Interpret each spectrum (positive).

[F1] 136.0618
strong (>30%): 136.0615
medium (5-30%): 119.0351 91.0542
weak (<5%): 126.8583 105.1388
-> The ion is C5H6N5+. Retention time: 426 s.

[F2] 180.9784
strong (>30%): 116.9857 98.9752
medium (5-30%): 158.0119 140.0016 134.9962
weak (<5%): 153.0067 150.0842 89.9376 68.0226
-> Likely inorganic or metal-containing ion. Retention time: 426 s.

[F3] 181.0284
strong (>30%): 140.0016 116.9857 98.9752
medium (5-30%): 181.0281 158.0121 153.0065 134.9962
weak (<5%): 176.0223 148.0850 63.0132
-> Reads as calcium adduct ion (CaC6H9N2O2+). Retention time: 427 s.

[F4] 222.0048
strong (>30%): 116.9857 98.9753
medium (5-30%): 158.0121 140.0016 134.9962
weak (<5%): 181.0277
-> Reads as calcium adduct ion (CaC6H9NO4Na+). Retention time: 428 s.

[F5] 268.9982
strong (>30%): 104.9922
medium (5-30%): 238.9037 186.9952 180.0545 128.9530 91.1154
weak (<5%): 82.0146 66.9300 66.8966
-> Reads as salt cluster ion (C6H9O6Na4+). Retention time: 430 s.

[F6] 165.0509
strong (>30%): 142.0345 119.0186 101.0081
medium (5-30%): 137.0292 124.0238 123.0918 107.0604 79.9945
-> Reads as magnesium adduct ion (MgC6H9N2O2+). Retention time: 431 s.

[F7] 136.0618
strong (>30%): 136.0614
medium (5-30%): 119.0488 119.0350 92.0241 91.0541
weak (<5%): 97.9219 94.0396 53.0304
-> The ion is C5H6N5+. Retention time: 431 s.

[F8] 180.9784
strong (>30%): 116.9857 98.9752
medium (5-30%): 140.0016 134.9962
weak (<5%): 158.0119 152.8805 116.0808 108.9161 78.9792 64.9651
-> Likely inorganic or metal-containing ion. Retention time: 431 s.

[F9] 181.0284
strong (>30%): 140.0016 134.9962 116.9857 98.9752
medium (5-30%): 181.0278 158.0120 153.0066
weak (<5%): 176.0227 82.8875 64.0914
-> Reads as calcium adduct ion (CaC6H9N2O2+). Retention time: 432 s.

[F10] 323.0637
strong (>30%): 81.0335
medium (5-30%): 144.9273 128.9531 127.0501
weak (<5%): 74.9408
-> [M+H]+ of C10H15N2O8P; probably Thymidine 5'-monophosphate, Cc1cn(C2CC(O)C(COP(=O)(O)O)O2)c(=O)nc1O or a near isomer. Retention time: 433 s.
Peak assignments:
- 81.0335: C5H5O+
- 127.0501: C5H7N2O2+
Chance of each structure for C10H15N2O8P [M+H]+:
- 0.30 Thymidine 5'-monophosphate, Cc1cn(C2CC(O)C(COP(=O)(O)O)O2)c(=O)nc1O
- 0.03 Cc1cn(C2CC(OP(=O)(O)O)C(CO)O2)c(=O)[nH]c1=O
- 0.67 other

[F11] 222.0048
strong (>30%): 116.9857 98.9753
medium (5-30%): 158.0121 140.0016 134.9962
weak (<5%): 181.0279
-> Reads as calcium adduct ion (CaC6H9NO4Na+). Retention time: 433 s.

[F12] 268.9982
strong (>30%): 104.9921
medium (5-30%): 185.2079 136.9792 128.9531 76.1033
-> Reads as salt cluster ion (C6H9O6Na4+). This scan alone may not settle the call. Retention time: 435 s.

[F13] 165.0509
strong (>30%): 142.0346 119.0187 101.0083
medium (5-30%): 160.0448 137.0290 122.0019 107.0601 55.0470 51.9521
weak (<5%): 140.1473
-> Reads as magnesium adduct ion (MgC6H9N2O2+). Retention time: 437 s.

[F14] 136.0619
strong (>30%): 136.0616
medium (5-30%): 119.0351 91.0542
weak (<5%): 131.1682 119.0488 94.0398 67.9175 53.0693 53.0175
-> The ion is C5H6N5+. May be an in-source fragment. Retention time: 437 s.

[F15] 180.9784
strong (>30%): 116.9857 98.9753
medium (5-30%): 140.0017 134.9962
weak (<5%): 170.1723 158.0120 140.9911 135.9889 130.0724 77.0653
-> Likely inorganic or metal-containing ion. Retention time: 437 s.

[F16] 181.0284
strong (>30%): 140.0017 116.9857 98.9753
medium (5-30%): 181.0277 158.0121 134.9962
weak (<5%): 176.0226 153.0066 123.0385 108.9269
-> Reads as calcium adduct ion (CaC6H9N2O2+). Retention time: 438 s.

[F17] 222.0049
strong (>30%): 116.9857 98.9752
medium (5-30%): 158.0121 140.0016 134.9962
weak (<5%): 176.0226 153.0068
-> Reads as calcium adduct ion (CaC6H9NO4Na+). Retention time: 439 s.

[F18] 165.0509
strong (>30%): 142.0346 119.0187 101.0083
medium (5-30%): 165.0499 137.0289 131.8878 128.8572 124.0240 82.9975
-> Reads as magnesium adduct ion (MgC6H9N2O2+). Retention time: 442 s.

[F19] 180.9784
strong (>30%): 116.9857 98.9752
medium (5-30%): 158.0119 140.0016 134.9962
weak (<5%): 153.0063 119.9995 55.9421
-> Likely inorganic or metal-containing ion. Retention time: 442 s.

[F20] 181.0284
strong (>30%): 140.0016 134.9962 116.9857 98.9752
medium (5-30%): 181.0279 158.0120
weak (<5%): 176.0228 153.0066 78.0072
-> Reads as calcium adduct ion (CaC6H9N2O2+). Retention time: 443 s.

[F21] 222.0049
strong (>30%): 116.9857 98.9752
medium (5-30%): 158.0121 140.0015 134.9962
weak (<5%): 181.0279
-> Reads as calcium adduct ion (CaC6H9NO4Na+). Retention time: 444 s.

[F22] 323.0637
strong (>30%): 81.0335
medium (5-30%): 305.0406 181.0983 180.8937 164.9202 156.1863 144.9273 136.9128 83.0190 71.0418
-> [M+H]+ of C10H15N2O8P; probably Thymidine 5'-monophosphate, Cc1cn(C2CC(O)C(COP(=O)(O)O)O2)c(=O)nc1O or a near isomer. This scan alone may not settle the call. Retention time: 444 s.
Peak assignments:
- 81.0335: C5H5O+
Chance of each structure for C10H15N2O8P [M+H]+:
- 0.22 Thymidine 5'-monophosphate, Cc1cn(C2CC(O)C(COP(=O)(O)O)O2)c(=O)nc1O
- 0.03 Cc1cn(C2CC(OP(=O)(O)O)C(CO)O2)c(=O)[nH]c1=O
- 0.75 other

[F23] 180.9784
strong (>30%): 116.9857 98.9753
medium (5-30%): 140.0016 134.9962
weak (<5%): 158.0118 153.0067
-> Likely inorganic or metal-containing ion. Retention time: 447 s.

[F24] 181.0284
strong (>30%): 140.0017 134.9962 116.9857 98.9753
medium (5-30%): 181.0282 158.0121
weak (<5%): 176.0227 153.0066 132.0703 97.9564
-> Reads as calcium adduct ion (CaC6H9N2O2+). Retention time: 448 s.

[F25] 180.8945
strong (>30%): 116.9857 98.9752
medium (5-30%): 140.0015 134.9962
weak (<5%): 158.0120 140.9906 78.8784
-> Likely inorganic or metal-containing ion. Retention time: 451 s.

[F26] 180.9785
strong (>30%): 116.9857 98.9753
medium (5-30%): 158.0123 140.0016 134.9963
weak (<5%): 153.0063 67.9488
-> Likely inorganic or metal-containing ion. Retention time: 452 s.

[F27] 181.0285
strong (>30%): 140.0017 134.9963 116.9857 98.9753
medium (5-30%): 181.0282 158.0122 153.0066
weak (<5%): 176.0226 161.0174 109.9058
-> Reads as calcium adduct ion (CaC6H9N2O2+). Retention time: 453 s.

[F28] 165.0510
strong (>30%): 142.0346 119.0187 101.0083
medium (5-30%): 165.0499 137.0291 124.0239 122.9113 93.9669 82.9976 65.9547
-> Reads as magnesium adduct ion (MgC6H9N2O2+). Retention time: 454 s.

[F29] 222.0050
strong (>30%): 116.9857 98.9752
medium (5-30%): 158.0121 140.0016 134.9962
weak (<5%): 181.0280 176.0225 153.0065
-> Reads as calcium adduct ion (CaC6H9NO4Na+). Retention time: 456 s.

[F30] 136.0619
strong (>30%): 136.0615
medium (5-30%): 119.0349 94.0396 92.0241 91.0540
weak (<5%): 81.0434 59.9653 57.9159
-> The ion is C5H6N5+. Retention time: 457 s.

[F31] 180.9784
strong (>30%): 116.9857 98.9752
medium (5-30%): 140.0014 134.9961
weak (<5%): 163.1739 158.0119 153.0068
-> Likely inorganic or metal-containing ion. Retention time: 458 s.

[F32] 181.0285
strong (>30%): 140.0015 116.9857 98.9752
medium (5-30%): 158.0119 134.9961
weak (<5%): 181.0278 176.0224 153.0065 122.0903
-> Reads as calcium adduct ion (CaC6H9N2O2+). Retention time: 459 s.

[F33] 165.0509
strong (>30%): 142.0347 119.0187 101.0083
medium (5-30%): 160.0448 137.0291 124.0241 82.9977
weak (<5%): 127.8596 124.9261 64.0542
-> Reads as magnesium adduct ion (MgC6H9N2O2+). Retention time: 459 s.

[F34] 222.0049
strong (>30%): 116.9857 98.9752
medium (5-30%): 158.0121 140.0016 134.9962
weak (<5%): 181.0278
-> Reads as calcium adduct ion (CaC6H9NO4Na+). Retention time: 462 s.

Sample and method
Acquired on: Thermo Fusion
Method: positive ion mode
Run type: standard
Material: metabolite standards
Data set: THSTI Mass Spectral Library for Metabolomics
